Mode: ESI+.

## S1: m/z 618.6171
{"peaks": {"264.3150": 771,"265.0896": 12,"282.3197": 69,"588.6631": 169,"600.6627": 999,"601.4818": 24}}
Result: Ion formula C41H80NO2+; adduct and structure open. A better scan would help confirm this. Much of the strong signal is not assigned to this ion. Elutes at 25.0 min.

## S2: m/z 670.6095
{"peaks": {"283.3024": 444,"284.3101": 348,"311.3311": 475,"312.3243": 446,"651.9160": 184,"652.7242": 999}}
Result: Ion formula C42H81NNaO3+; adduct and structure open. Another ion of the same compound would help confirm this. Elutes at 24.5 min.

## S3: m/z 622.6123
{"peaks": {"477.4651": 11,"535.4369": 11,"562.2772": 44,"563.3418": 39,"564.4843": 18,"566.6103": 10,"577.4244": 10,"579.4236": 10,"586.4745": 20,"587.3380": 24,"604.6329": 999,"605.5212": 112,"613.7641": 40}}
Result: Ion formula C40H80NO3+; adduct and structure open. A better scan would help confirm this. Much of the strong signal is not assigned to this ion. Elutes at 24.6 min.

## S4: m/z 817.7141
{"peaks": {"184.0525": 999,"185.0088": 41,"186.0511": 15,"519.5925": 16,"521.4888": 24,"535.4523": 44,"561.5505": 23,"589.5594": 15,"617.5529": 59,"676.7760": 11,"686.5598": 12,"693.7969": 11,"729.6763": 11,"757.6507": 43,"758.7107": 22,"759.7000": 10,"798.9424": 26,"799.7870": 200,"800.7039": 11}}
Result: Probably SM 42:0;O2, C47H97N2O6P, as [M+H]+. A better scan would help confirm this. Elutes at 24.7 min.

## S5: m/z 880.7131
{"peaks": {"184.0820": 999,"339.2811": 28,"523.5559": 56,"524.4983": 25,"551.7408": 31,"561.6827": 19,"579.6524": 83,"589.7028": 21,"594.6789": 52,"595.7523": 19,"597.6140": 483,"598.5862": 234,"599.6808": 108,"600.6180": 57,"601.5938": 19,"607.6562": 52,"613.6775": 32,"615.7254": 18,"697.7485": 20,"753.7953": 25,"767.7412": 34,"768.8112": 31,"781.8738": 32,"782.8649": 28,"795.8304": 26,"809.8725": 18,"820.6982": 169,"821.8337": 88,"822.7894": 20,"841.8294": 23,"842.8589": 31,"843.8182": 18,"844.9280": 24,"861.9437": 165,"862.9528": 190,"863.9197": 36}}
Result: Tentative composition C52H99NO7P+. Elutes at 24.9 min.

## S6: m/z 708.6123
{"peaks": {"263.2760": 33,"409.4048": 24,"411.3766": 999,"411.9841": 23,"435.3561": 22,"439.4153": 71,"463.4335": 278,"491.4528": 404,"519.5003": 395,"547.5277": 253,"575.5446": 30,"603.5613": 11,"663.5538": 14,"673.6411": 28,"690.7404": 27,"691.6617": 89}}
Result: Ion formula C43H82NO6+; adduct and structure open. A better scan would help confirm this. Elutes at 24.8 min.

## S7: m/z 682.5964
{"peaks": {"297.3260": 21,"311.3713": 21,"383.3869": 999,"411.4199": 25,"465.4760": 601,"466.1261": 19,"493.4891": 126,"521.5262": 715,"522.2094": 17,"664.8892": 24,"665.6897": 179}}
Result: Likely formula C41H76O6 ([M+NH4]+, ion C41H80NO6+). Likely class: Glycerolipids. A better scan would help confirm this. Elutes at 24.6 min.
Peak formulas, by exact mass: m/z 521.5262 C35H69O2+; m/z 383.3869 C25H51O2+

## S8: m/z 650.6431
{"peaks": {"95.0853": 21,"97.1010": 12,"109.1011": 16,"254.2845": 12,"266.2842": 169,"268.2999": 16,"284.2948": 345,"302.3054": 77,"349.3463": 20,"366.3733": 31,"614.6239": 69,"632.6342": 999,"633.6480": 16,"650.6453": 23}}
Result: A weak lead: Cer 42:1;O2, C42H83NO3, [M+H]+. Elutes at 24.8 min.
Peak formulas, by exact mass: m/z 650.6453 C42H84NO3+ precursor; m/z 632.6342 C42H82NO2+ (H2O lost); m/z 614.6239 C42H80NO+ (2 H2O lost); m/z 302.3054 C18H40NO2+; m/z 284.2948 C18H38NO+; m/z 266.2842 C18H36N+

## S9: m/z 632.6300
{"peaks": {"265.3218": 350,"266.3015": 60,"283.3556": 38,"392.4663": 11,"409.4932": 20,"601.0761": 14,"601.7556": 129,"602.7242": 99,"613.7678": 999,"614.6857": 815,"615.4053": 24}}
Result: Likely inorganic or metal-containing ion. Elutes at 24.5 min.

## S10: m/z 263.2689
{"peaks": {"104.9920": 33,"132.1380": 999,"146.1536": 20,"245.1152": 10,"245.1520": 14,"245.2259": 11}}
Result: Tentative composition C14H35N2O2+. Elutes at 25.0 min.
Peak formulas, by exact mass: m/z 132.1380 C7H18NO+

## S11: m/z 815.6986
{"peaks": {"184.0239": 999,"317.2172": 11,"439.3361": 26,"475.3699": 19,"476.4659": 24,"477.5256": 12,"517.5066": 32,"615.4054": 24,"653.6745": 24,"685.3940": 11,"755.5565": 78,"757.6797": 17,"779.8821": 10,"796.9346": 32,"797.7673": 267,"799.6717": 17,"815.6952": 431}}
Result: Tentative composition C47H96N2O6P+. Elutes at 24.8 min.

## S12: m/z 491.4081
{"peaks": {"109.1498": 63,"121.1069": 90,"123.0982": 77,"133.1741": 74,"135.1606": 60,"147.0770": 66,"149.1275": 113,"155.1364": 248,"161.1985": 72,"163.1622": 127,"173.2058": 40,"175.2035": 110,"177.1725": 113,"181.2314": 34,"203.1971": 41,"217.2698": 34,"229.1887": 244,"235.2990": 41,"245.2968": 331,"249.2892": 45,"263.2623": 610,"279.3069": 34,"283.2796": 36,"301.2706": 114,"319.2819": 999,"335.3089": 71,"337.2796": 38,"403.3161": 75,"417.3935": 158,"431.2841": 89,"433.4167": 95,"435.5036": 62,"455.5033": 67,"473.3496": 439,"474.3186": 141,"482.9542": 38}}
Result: Ion formula C31H55O4+; adduct and structure open. A better scan would help confirm this. Elutes at 24.7 min.

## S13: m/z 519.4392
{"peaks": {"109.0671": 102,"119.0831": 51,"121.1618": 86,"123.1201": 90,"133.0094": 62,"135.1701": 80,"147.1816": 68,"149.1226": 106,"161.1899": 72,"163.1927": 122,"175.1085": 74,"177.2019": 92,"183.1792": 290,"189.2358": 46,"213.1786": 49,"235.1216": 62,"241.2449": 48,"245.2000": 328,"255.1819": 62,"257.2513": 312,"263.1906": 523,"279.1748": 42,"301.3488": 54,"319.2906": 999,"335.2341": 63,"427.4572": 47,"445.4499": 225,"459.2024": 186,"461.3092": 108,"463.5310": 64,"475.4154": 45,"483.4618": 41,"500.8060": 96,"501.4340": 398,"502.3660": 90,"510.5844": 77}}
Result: Ion formula C33H59O4+; adduct and structure open. A better scan would help confirm this. Elutes at 24.7 min.

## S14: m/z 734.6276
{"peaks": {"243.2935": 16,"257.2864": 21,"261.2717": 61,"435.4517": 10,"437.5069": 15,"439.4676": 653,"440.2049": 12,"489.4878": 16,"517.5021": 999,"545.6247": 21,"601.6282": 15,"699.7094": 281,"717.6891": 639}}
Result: Ion formula C45H84NO6+; adduct and structure open. A better scan would help confirm this. Much of the strong signal is not assigned to this ion. Elutes at 24.8 min.

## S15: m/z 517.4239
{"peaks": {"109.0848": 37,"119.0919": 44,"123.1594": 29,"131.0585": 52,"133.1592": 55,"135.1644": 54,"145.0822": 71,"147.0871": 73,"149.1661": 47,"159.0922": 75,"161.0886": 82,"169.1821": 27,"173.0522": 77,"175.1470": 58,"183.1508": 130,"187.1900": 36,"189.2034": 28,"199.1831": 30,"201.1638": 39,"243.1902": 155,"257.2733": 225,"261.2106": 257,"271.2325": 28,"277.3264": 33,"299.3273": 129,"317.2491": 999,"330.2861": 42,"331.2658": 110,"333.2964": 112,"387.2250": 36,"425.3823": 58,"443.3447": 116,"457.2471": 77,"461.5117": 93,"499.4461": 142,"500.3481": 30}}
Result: Ion formula C33H57O4+; adduct and structure open. A better scan would help confirm this. Elutes at 24.9 min.

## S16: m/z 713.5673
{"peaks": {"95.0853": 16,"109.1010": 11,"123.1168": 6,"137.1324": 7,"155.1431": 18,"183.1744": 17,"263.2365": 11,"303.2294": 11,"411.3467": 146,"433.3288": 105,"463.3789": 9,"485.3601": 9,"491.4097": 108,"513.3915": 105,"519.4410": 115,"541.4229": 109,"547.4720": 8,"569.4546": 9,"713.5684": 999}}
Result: Tentative composition C43H78NaO6+. Elutes at 24.7 min.
Peak formulas, by exact mass: m/z 713.5684 C43H78NaO6+ precursor; m/z 569.4546 C35H62NaO4+; m/z 547.4720 C35H63O4+; m/z 541.4229 C33H58NaO4+; m/z 519.4410 C33H59O4+; m/z 513.3915 C31H54NaO4+; m/z 491.4097 C31H55O4+; m/z 485.3601 C29H50NaO4+; m/z 463.3789 C29H51O4+; m/z 411.3467 C25H47O4+; m/z 303.2294 C18H32NaO2+; m/z 263.2365 C18H31O+; m/z 183.1744 C12H23O+; m/z 155.1431 C10H19O+; m/z 137.1324 C10H17+; m/z 109.1010 C8H13+; m/z 95.0853 C7H11+

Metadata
Species: Homo sapiens
Mass spectrometer: LTQ Velos ETD
Study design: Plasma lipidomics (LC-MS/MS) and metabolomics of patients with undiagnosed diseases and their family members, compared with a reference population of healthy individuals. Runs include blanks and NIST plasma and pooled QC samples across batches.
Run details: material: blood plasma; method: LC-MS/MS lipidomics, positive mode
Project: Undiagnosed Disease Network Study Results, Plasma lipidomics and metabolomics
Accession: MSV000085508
